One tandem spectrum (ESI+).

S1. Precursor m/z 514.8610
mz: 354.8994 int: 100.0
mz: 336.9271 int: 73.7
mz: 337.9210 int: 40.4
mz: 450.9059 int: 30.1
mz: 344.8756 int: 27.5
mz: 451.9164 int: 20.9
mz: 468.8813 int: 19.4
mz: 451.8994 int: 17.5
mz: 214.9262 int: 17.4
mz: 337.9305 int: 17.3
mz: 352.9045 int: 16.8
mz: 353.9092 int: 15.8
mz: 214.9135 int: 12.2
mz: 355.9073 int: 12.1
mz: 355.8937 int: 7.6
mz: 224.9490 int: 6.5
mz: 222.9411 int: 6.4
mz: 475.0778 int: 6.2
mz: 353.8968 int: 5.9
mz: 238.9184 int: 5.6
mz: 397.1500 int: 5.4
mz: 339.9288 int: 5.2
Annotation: Reads as inorganic or metal-containing ion. RT 0.4 min.

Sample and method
Source given for the study: cover crops
Preparation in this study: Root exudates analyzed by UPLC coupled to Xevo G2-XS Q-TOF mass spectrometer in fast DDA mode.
Run details: material: root exudate
Title: CoverCrop RootExudates LCMS/MS DDA
Accession: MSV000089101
